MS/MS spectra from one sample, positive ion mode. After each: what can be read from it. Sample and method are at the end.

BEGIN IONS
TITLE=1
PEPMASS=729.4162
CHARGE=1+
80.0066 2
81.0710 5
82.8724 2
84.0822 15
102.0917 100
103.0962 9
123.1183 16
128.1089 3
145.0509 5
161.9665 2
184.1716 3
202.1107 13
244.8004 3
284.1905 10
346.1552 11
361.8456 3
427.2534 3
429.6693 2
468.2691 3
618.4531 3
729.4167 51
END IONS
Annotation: By mass alone: 123.1183 C9H15+, 81.0710 C6H9+. Formula: undetermined. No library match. Retention 2.4 min.

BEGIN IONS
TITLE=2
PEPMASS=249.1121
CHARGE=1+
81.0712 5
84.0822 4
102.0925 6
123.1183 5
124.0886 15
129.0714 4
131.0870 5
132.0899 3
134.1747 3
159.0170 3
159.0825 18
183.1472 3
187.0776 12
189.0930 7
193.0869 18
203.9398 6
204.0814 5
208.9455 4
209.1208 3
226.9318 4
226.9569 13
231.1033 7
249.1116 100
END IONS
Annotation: Mass differences fit H2O to 231.1033. By mass alone: 131.0870 C10H11+, 123.1183 C9H15+, 102.0925 C5H12NO+, 81.0712 C6H9+. Formula: undetermined. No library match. Retention 2.4 min.

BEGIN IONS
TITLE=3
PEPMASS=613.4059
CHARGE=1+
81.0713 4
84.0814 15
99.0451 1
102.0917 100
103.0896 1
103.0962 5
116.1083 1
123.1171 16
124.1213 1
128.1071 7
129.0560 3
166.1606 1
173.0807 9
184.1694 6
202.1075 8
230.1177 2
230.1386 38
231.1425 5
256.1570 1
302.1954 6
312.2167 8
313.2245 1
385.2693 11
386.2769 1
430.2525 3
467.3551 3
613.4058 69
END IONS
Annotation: C32H57N2O9+; most likely C32H56N2O9 as [M+H]+. No structure assigned. Retention 2.4 min.
Possible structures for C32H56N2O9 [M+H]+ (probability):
CCOC(=O)CCC(=O)OCCN1C(C)(C)CC(OC(=O)CCC(=O)OC2CC(C)(C)N(CCO)C(C)(C)C2)CC1(C)C (in silico) (0.16)
not listed (0.84)

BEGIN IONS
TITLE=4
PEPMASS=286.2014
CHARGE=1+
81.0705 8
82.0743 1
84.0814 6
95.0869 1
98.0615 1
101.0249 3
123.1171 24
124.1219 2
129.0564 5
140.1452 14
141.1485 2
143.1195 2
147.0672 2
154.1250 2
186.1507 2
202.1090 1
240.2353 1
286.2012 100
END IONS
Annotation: Ion formula C15H28NO4+; adduct and structure open. This scan alone may not settle the call. Retention 2.3 min.

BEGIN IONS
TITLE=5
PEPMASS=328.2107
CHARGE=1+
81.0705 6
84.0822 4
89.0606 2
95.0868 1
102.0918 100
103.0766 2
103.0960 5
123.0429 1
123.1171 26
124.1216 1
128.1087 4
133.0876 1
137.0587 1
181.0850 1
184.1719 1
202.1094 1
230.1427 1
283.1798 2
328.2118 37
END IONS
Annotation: By mass alone: 123.1171 C9H15+, 81.0705 C6H9+. Formula candidates: C17H30NO5+ (63% of fragment height). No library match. Retention 2.3 min.

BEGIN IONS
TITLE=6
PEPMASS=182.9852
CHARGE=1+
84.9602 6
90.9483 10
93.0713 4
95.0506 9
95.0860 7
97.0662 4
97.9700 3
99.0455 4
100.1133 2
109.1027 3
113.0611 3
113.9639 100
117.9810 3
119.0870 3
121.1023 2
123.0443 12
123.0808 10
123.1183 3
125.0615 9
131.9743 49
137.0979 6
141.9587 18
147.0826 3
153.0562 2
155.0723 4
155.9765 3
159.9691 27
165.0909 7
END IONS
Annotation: Probably not a sample metabolite as such: iron adduct ion, FeC5H7N2O2+. This scan alone may not settle the call. Retention 2.5 min.

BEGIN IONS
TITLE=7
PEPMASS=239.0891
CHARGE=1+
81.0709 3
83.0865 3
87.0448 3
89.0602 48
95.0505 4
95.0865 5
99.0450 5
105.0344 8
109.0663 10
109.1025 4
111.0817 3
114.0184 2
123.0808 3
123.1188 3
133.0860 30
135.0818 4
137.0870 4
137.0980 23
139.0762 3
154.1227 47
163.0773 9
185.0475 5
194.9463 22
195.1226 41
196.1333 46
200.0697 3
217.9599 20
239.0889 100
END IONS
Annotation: Ion formula probably C10H16NaO5+. This scan alone may not settle the call. Much of the strong signal is not assigned to this ion. Retention 2.5 min.

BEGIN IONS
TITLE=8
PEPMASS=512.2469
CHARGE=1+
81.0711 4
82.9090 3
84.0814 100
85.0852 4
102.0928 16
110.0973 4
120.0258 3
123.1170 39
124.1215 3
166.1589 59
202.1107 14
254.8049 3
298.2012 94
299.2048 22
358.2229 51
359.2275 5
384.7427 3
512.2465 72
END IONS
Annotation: Ion formula probably C23H39NNaO10+. Another ion of the same compound would help confirm this. Retention 2.4 min.

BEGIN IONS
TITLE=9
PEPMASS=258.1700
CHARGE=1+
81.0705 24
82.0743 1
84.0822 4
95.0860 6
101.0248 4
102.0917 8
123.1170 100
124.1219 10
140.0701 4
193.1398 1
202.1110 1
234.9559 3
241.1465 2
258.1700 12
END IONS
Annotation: Assigned ions: 123.1170 C9H15+, 81.0705 C6H9+. C13H24NO4+; most likely C13H20O4 as [M+NH4]+. No structure assigned. Retention 2.3 min.

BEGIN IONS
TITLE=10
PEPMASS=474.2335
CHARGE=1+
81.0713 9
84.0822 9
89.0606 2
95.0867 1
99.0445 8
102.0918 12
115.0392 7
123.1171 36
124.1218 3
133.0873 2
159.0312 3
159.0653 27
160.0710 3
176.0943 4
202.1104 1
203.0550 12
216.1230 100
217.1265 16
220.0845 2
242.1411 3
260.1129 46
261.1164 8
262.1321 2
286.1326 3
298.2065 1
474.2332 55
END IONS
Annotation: Ion formula probably C22H36NO10+. Retention 2.3 min.

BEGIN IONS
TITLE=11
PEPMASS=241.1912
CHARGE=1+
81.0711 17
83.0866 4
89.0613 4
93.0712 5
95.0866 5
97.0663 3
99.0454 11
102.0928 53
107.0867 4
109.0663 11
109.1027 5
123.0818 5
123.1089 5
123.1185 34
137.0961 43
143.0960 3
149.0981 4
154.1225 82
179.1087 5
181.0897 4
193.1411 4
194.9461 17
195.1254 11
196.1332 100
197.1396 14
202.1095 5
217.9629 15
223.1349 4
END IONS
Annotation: Mass differences fit C2H7N to 196.1332. Ion formula probably C13H25N2O2+. Retention 2.5 min.

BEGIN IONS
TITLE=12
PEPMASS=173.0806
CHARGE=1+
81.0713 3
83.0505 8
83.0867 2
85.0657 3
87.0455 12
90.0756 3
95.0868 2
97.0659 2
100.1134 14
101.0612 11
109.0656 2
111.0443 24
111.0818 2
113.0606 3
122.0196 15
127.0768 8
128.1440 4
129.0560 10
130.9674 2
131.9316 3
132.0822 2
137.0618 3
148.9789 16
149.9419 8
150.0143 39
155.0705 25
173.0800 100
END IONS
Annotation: Mass differences fit H2O to 155.0705. Ion formula C8H13O4+; adduct and structure open. Possibly formed in the source. Retention 2.4 min.

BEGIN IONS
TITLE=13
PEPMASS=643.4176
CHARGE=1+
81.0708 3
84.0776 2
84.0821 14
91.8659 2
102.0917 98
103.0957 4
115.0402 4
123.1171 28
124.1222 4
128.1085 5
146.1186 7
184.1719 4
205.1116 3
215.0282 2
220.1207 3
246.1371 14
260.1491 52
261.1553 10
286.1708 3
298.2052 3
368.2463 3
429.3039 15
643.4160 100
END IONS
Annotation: By mass alone: 146.1186 C7H16NO2+, 123.1171 C9H15+, 84.0821 C5H10N+. Formula: undetermined. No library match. Retention 2.4 min.

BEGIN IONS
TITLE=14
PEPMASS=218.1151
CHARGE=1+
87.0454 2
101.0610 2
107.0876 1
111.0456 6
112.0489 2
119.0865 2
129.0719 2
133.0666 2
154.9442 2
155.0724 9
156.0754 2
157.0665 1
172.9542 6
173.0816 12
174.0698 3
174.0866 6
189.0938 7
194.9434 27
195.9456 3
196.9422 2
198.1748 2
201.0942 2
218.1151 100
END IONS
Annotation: Ion formula probably C11H17NNaO2+. This scan alone may not settle the call. Retention 2.4 min.

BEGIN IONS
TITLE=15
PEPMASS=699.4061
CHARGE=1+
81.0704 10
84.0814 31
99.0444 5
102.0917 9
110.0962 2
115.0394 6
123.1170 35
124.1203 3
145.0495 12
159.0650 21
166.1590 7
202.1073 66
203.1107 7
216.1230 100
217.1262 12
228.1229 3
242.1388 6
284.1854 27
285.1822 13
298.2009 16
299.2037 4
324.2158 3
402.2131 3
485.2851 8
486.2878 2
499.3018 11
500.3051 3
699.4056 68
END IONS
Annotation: By mass alone: 166.1590 C11H20N+, 123.1170 C9H15+, 115.0394 C5H7O3+, 84.0814 C5H10N+, 81.0704 C6H9+. Formula: undetermined. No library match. Retention 2.4 min.

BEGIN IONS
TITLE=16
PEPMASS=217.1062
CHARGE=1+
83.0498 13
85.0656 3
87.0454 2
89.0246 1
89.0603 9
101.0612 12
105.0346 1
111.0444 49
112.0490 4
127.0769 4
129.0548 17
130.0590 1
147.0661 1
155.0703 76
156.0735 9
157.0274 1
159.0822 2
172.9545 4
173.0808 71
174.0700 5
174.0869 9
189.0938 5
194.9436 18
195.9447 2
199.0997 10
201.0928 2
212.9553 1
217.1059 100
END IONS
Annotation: By mass alone: 89.0603 C4H9O2+. Formula candidates: C10H17O5+ (59% of fragment height). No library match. Retention 2.4 min.

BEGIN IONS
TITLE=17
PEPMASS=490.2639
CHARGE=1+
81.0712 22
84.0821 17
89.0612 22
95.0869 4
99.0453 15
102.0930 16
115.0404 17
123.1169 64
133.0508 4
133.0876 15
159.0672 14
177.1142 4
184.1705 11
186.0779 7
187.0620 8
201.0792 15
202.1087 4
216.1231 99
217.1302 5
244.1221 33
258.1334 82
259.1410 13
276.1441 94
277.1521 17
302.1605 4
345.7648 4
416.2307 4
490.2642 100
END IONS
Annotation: Ion formula probably C23H40NO10+. This scan alone may not settle the call. Retention 2.5 min.

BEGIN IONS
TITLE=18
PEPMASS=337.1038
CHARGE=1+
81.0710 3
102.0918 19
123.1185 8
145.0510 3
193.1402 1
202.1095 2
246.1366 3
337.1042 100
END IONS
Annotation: Ion formula C18H18NaO5+; adduct and structure open. Another ion of the same compound would help confirm this. Retention 2.3 min.

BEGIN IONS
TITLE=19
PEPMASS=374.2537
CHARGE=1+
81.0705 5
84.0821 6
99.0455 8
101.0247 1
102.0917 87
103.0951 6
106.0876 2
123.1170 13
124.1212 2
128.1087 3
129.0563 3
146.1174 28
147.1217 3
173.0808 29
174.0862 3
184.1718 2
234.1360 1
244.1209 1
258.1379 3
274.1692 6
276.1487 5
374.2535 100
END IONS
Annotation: C19H36NO6+; most likely C19H35NO6 as [M+H]+. No structure assigned. Retention 2.4 min.
Possible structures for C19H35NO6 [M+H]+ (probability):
CCOC(=O)CCC(=O)OCCOCCN1C(C)(C)CC(O)CC1(C)C (in silico) (0.09)
CCOC(=O)CCC(=O)OC(C)C1C(O)CC(C)(C)N(CCO)C1(C)C (0.04)
not listed (0.87)

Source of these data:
Listed for the study as a whole: Homo sapiens, environmental samples
Instrument: Orbitrap (Q-Exactive)
Preparation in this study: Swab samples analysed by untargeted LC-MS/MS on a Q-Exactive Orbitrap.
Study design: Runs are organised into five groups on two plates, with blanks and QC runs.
Material: swab
MassIVE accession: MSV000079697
